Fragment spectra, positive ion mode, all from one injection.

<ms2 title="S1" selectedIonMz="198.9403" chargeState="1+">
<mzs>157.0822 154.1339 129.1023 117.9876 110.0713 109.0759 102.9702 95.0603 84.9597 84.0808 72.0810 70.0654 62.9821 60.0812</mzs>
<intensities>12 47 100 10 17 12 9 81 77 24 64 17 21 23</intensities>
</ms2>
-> No confident match or formula. Elutes at 0.2 min.

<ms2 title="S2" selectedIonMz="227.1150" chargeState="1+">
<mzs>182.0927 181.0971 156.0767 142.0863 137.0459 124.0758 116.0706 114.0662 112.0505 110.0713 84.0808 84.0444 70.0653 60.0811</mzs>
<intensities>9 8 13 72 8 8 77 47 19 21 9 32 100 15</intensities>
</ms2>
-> Small ions: 156.0767 C6H10N3O2+, 142.0863 C7H12NO2+, 137.0459 C5H5N4O+, 124.0758 C7H10NO+, 116.0706 C5H10NO2+, 114.0662 C4H8N3O+, 112.0505 C4H6N3O+, 110.0713 C5H8N3+, 84.0808 C5H10N+, 84.0444 C4H6NO+, 70.0653 C4H8N+, 60.0811 C3H10N+. Possible markers: 110.0713 (histidine immonium), 84.0444 (glutamate or glutamine fragment), 70.0653 (proline immonium). Elutes at 0.2 min.

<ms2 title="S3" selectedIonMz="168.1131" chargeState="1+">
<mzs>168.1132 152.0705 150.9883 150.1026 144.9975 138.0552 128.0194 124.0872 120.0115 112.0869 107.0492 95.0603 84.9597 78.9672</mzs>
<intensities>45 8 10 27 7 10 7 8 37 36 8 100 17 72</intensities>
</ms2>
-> Ion C8H14N3O+, likely [M+H]+ of C8H13N3O; structure open. Estimated probability 0.90. Elutes at 0.3 min.
Peaks: m/z 95.0603 C5H7N2+ loss of C3H7NO | m/z 107.0492 C7H7O+ loss of CH7N3 | m/z 112.0869 C5H10N3+ loss of C3H4O | m/z 124.0872 C6H10N3+ loss of C2H4O | m/z 150.1026 C8H12N3+ loss of H2O | m/z 168.1132 C8H14N3O+ precursor
Chance of each structure for C8H13N3O [M+H]+: 0.11 N-[2-(1H-imidazol-5-yl)ethyl]propanamide, CCC(=O)NCCc1cnc[nH]1 (in silico) | 0.89 none of these

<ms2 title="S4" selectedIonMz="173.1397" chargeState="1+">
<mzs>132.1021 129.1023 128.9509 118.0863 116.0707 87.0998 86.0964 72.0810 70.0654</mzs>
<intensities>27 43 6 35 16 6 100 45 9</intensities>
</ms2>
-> Ion formula probably C7H17N4O+. Estimated probability 0.69. Elutes at 0.4 min.
Peaks: m/z 70.0654 C4H8N+ loss of C3H9N3O | m/z 72.0810 C4H10N+ loss of C3H7N3O | m/z 86.0964 C5H12N+ loss of C2H5N3O | m/z 129.1023 C6H13N2O+ loss of CH4N2
Chance of each structure for C7H16N4O [M+H]+: 0.18 Acetylagmatine, CC(=O)NCCCCNC(=N)N | 0.82 none of these

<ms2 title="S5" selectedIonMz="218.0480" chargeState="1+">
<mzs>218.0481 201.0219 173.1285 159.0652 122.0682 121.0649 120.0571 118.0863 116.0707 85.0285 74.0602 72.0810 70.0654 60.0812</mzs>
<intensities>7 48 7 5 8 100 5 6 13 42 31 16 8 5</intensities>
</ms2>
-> [M+H]+ of C8H11NO4S; best candidate, uncertain: Tyramine O-sulfate, NCCc1ccc(OS(=O)(=O)O)cc1. Likely class: Organic sulfuric acids and derivatives. Estimated probability 0.63. Elutes at 0.4 min.
Peaks: m/z 70.0654 C4H8N+ loss of C4H4O4S | m/z 72.0810 C4H10N+ loss of C4H2O4S | m/z 74.0602 C3H8NO+ loss of C5H4O3S | m/z 85.0285 C4H5O2+ loss of C4H7NO2S | m/z 116.0707 C5H10NO2+ loss of C3H2O2S | m/z 118.0863 C5H12NO2+ loss of C3O2S | m/z 121.0649 C8H9O+ loss of H3NO3S | m/z 159.0652 C7H11O4+ loss of CHNS | m/z 201.0219 C8H9O4S+ loss of NH3 | m/z 218.0481 C8H12NO4S+ precursor
Chance of each structure for C8H11NO4S [M+H]+: 0.63 Tyramine O-sulfate, NCCc1ccc(OS(=O)(=O)O)cc1 | 0.37 none of these

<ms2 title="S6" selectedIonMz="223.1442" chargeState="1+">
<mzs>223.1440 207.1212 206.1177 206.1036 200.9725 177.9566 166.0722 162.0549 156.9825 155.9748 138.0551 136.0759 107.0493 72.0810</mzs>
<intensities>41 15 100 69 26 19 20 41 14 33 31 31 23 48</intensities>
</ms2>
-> The ion is C12H19N2O2+. Elutes at 0.5 min.

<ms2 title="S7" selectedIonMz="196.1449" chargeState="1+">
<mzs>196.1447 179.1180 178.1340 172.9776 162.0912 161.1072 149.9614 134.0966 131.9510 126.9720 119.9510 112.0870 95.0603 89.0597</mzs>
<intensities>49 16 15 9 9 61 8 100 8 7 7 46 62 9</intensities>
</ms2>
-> Ion C10H18N3O+, likely [M+H]+ of C10H17N3O; structure open. Estimated probability 0.80. Elutes at 0.6 min.
Peaks: m/z 95.0603 C5H7N2+ loss of C5H11NO | m/z 112.0870 C5H10N3+ loss of C5H8O | m/z 134.0966 C9H12N+ loss of CH6N2O | m/z 161.1072 C10H13N2+ loss of H2O + NH3 | m/z 178.1340 C10H16N3+ loss of H2O | m/z 179.1180 C10H15N2O+ loss of NH3 | m/z 196.1447 C10H18N3O+ precursor
Chance of each structure for C10H17N3O [M+H]+: 0.10 N-[2-(1H-imidazol-4-yl)ethyl]-3-methylbutanamide, CC(C)CC(=O)NCCc1c[nH]cn1 | 0.04 N-[2-(1H-imidazol-5-yl)ethyl]pentanamide, CCCCC(=O)NCCc1cnc[nH]1 (in silico) | 0.86 none of these

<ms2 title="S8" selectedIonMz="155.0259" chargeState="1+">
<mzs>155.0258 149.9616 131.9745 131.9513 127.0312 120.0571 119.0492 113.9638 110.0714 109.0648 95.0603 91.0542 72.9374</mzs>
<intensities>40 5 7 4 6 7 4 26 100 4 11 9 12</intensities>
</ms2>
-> Small ions: 95.0603 C5H7N2+, 91.0542 C7H7+. Elutes at 0.6 min.

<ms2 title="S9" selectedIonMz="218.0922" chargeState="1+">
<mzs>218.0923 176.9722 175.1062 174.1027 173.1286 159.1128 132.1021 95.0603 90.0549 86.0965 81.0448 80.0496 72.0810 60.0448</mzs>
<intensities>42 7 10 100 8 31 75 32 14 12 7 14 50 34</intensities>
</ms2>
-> Ion formula probably C11H12N3O2+. Estimated probability 0.69. Elutes at 0.7 min.
Peaks: m/z 60.0448 C2H6NO+ loss of C9H6N2O | m/z 80.0496 C5H6N+ loss of C6H6N2O2 | m/z 81.0448 C4H5N2+ loss of C7H7NO2 | m/z 90.0549 C3H8NO2+ loss of C8H4N2 | m/z 95.0603 C5H7N2+ loss of C6H5NO2 | m/z 174.1027 C10H12N3+ loss of CO2 | m/z 218.0923 C11H12N3O2+ precursor

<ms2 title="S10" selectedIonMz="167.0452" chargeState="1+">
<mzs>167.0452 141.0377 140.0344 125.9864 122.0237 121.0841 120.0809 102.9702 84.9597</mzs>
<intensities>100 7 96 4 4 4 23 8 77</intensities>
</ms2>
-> Ion C7H7N2O3+, likely [M+H]+ of C7H6N2O3; structure open. Elutes at 0.8 min.

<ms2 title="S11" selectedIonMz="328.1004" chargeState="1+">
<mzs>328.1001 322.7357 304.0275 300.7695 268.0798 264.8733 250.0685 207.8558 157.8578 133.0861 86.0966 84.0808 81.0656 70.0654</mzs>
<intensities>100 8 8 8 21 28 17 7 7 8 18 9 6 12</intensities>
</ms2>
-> Ion formula probably C12H19NNaO8+. A better scan would help confirm this. Estimated probability 0.76. Elutes at 0.9 min.
Peaks: m/z 70.0654 C4H8N+ | m/z 84.0808 C5H10N+ | m/z 86.0966 C5H12N+ | m/z 133.0861 C6H13O3+ loss of C6H6NNaO5 | m/z 250.0685 C10H13NNaO5+ loss of C2H6O3 | m/z 268.0798 C10H15NNaO6+ loss of C2H4O2 | m/z 328.1001 C12H19NNaO8+ precursor

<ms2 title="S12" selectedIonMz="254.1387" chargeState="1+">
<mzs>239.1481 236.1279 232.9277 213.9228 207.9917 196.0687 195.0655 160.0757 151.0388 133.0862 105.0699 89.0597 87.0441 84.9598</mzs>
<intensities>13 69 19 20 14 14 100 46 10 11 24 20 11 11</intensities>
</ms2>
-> Ion C13H20NO4+, likely [M]+ of C13H20NO4; structure open. Estimated probability 0.88. Elutes at 1.0 min.
Peaks: m/z 87.0441 C4H7O2+ loss of C9H13NO2 | m/z 89.0597 C4H9O2+ loss of C9H11NO2 | m/z 105.0699 C8H9+ loss of C5H11NO4 | m/z 133.0862 C6H13O3+ loss of C7H7NO | m/z 151.0388 C8H7O3+ loss of C5H13NO | m/z 160.0757 C10H10NO+ loss of C3H10O3 | m/z 195.0655 C10H11O4+ loss of C3H9N | m/z 236.1279 C13H18NO3+ loss of H2O
Chance of each structure for C13H20NO4 [M]+: 0.18 2-(4-hydroxy-3-methoxybenzoyl)oxyethyl-trimethylazanium, COc1cc(C(=O)OCC[N+](C)(C)C)ccc1O (in silico) | 0.82 none of these

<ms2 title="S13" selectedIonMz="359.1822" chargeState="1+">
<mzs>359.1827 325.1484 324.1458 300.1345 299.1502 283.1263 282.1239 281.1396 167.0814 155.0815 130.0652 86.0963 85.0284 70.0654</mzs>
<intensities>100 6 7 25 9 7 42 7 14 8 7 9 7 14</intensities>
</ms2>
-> Ion C17H23N6O3+, likely [M+H]+ of C17H22N6O3; structure open. A better scan would help confirm this. Estimated probability 0.90. Elutes at 1.1 min.
Peaks: m/z 70.0654 C4H8N+ | m/z 85.0284 C4H5O2+ | m/z 86.0963 C5H12N+ | m/z 130.0652 C9H8N+ | m/z 155.0815 C7H11N2O2+ | m/z 167.0814 C8H11N2O2+ loss of C9H12N4O | m/z 281.1396 C16H17N4O+ loss of CH6N2O2 | m/z 282.1239 C16H16N3O2+ loss of CH7N3O | m/z 299.1502 C16H19N4O2+ loss of CH4N2O | m/z 300.1345 C16H18N3O3+ loss of CH5N3 | m/z 324.1458 C17H18N5O2+ loss of H2O + NH3 | m/z 359.1827 C17H23N6O3+ precursor
Chance of each structure for C17H22N6O3 [M+H]+: 0.44 NC(N)=NCCCC1NC(=O)C2CC3(O)c4ccccc4NC3N2C1=O | 0.56 none of these

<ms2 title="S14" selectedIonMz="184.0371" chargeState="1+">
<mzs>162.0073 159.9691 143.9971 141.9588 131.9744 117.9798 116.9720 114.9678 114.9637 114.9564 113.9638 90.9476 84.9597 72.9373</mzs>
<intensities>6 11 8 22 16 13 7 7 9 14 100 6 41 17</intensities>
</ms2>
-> Reads as inorganic or metal-containing ion. Estimated probability 0.80. Elutes at 1.3 min.

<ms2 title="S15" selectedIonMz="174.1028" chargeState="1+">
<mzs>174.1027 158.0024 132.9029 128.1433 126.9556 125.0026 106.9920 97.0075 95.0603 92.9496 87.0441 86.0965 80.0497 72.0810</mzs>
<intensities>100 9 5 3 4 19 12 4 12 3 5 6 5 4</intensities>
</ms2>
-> Ion formula probably C10H12N3+. Elutes at 1.6 min.

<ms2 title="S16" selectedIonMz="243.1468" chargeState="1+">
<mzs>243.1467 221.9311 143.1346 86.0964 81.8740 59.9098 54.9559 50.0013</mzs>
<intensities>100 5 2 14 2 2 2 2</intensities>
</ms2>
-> The ion is C13H20N2NaO+. Another ion of the same compound would help confirm this. Elutes at 1.8 min.

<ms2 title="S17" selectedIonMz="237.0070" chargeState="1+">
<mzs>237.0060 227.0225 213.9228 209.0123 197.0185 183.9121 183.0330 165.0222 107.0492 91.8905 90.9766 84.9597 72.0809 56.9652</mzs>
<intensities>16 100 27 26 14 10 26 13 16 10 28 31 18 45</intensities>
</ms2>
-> Likely calcium adduct ion: CaC9H9O5+. Estimated probability 0.63. Elutes at 1.9 min.

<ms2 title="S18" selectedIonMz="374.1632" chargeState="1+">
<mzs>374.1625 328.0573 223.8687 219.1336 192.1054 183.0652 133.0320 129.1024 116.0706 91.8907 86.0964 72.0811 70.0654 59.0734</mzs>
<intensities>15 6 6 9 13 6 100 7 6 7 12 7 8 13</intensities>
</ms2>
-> Small ions: 129.1024 C6H13N2O+, 116.0706 C5H10NO2+, 86.0964 C5H12N+, 72.0811 C4H10N+, 70.0654 C4H8N+. Elutes at 1.9 min.

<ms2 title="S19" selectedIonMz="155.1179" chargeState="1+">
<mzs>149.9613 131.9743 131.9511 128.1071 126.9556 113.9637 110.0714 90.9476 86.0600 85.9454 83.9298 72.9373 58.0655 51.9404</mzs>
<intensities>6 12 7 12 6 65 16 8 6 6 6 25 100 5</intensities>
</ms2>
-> Ion C8H15N2O+, likely [M+H]+ of C8H14N2O; structure open. Elutes at 2.0 min.

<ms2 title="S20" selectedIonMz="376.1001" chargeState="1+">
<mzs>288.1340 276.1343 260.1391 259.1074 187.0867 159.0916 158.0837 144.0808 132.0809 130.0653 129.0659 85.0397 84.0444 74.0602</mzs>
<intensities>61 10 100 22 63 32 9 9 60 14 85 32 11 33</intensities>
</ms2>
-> Small ions: 159.0916 C10H11N2+, 144.0808 C10H10N+, 132.0809 C9H10N+, 130.0653 C9H8N+, 129.0659 C5H9N2O2+, 85.0397 C3H5N2O+, 84.0444 C4H6NO+, 74.0602 C3H8NO+. Possible markers: 159.0916 (tryptophan immonium). Elutes at 2.0 min.

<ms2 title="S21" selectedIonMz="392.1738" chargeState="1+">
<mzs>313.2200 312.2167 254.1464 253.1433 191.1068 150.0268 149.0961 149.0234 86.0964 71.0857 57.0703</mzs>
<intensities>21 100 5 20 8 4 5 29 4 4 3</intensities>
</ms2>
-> Tentative formulas, best first: C17H30NO7S+ (score 0.68, explains 83%). If C17H30NO7S+: fragments: 312.2167 C17H30NO4+, 253.1433 C14H21O4+, 191.1068 C12H15O2+, 149.0961 C10H13O+, 149.0234 C8H5O3+, 71.0857 C5H11+. Neutral losses: SO3 to 312.2167. Elutes at 2.3 min.

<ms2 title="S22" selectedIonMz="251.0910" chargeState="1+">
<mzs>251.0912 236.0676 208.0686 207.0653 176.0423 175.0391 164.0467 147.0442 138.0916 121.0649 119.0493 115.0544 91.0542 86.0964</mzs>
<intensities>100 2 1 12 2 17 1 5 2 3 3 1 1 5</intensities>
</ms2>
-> Neutral losses: C5H8O4 to 119.0493. Small ions: 121.0649 C8H9O+, 91.0542 C7H7+, 86.0964 C5H12N+. Possible markers: 86.0964 (leucine or isoleucine immonium). Elutes at 2.4 min.

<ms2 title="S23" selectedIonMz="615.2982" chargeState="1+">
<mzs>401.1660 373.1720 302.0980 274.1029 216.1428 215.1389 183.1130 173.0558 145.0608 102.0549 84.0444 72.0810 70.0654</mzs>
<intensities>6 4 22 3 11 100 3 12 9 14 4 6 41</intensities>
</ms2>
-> Tentative formulas, best first: C26H43N6O11+ (score 0.33, explains 94%). Small ions: 173.0558 C6H9N2O4+, 145.0608 C5H9N2O3+, 102.0549 C4H8NO2+, 72.0810 C4H10N+, 70.0654 C4H8N+. Possible markers: 70.0654 (proline immonium). Elutes at 2.4 min.

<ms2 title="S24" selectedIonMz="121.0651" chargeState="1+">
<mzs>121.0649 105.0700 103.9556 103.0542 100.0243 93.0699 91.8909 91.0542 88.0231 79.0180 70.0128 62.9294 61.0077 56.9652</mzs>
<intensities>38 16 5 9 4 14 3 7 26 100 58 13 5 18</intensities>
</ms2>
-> The ion is C8H9O+. Elutes at 2.6 min.

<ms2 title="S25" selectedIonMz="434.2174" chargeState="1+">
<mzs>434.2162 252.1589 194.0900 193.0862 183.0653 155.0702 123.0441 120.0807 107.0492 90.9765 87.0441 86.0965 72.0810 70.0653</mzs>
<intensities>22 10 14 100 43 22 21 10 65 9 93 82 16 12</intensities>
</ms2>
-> Ion formula probably C23H32NO7+. Estimated probability 0.50. Elutes at 2.6 min.
Peaks: m/z 70.0653 C4H8N+ | m/z 72.0810 C4H10N+ | m/z 86.0965 C5H12N+ | m/z 87.0441 C4H7O2+ | m/z 107.0492 C7H7O+ | m/z 120.0807 C8H10N+ | m/z 123.0441 C7H7O2+ | m/z 155.0702 C8H11O3+ | m/z 183.0653 C9H11O4+ | m/z 193.0862 C11H13O3+ | m/z 252.1589 C14H22NO3+ loss of C9H10O4 | m/z 434.2162 C23H32NO7+ precursor

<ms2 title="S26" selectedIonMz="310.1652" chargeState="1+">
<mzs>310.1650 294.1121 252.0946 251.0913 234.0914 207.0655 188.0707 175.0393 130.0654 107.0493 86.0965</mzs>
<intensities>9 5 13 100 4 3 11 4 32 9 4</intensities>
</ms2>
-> Likely Sinapine, COc1cc(C=CC(=O)OCC[N+](C)(C)C)cc(OC)c1O (C16H24NO5, [M]+). Likely class: Cinnamic acids and derivatives. Estimated probability 0.85. Elutes at 2.6 min.
Peaks: m/z 107.0493 C7H7O+ | m/z 130.0654 C9H8N+ loss of C7H16O5 | m/z 251.0913 C13H15O5+ from *CCOC(=O)C=Cc1cc(OC)c(O)c(OC)c1 | m/z 310.1650 C16H24NO5+ precursor
Chance of each structure for C16H24NO5 [M]+: 0.85 Sinapine, COc1cc(C=CC(=O)OCC[N+](C)(C)C)cc(OC)c1O | 0.15 none of these

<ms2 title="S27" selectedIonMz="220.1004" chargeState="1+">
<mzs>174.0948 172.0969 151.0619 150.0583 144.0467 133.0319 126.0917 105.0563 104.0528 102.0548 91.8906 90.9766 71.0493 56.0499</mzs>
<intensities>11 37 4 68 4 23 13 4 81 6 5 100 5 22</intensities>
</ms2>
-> Ion C9H18NO3S+, likely [M+H]+ of C9H17NO3S; structure open. Likely class: Carboxylic acids and derivatives. Estimated probability 0.98. Elutes at 2.6 min.
Peaks: m/z 56.0499 C3H6N+ loss of C6H12O3S | m/z 71.0493 C4H7O+ loss of C5H11NO2S | m/z 102.0548 C4H8NO2+ loss of C5H10OS | m/z 104.0528 C4H10NS+ loss of C5H8O3 | m/z 126.0917 C7H12NO+ loss of C2H6O2S | m/z 133.0319 C5H9O2S+ loss of C4H9NO | m/z 150.0583 C5H12NO2S+ loss of C4H6O | m/z 172.0969 C8H14NO3+ loss of CH4S | m/z 174.0948 C8H16NOS+ loss of CH2O2
Chance of each structure for C9H17NO3S [M+H]+: 0.18 Met-C4:0, CCCC(=O)NC(CCSC)C(=O)O | 0.82 none of these

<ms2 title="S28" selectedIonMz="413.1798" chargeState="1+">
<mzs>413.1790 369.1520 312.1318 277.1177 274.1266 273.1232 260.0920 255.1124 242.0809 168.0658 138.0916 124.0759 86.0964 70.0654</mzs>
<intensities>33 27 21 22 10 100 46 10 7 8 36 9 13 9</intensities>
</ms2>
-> Ion C19H26N4NaO5+, likely [M+Na]+ of C19H26N4O5; structure open. Another ion of the same compound would help confirm this. Estimated probability 0.73. Elutes at 2.6 min.
Peaks: m/z 70.0654 C4H8N+ | m/z 86.0964 C5H12N+ | m/z 124.0759 C7H10NO+ | m/z 138.0916 C8H12NO+ | m/z 168.0658 C8H10NO3+ | m/z 242.0809 C14H12NO3+ loss of C5H14N3NaO2 | m/z 255.1124 C15H15N2O2+ loss of C4H11N2NaO3 | m/z 260.0920 C14H14NO4+ loss of C5H12N3NaO | m/z 273.1232 C15H17N2O3+ loss of C4H9N2NaO2 | m/z 277.1177 C14H17N2O4+ loss of C5H9N2NaO | m/z 312.1318 C15H19N3NaO3+ loss of C4H7NO2 | m/z 413.1790 C19H26N4NaO5+ precursor

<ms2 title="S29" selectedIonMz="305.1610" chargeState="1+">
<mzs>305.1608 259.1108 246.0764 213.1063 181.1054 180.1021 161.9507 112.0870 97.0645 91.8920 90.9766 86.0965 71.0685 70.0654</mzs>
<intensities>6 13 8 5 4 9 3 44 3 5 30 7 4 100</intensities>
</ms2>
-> Ion formula probably C15H21N4O3+. Estimated probability 0.54. Elutes at 2.6 min.
Peaks: m/z 70.0654 C4H8N+ | m/z 86.0965 C5H12N+ | m/z 112.0870 C5H10N3+ loss of C10H11NO3 | m/z 180.1021 C10H14NO2+ loss of C5H7N3O | m/z 305.1608 C15H21N4O3+ precursor
Chance of each structure for C15H20N4O3 [M+H]+: 0.13 COc1cc(C=CC(=O)NC2CCCN2C(=N)N)ccc1O (in silico) | 0.87 none of these

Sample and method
Organism: Homo sapiens
Acquired on: Q Exactive
Preparation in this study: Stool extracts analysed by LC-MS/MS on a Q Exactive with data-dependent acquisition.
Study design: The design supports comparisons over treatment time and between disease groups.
Time: week 2
Material: feces
Clinical group: Crohn's disease
Title: Untargeted Metabolomics Samples UCSD
Keywords: untargeted metabolomics, LCMS
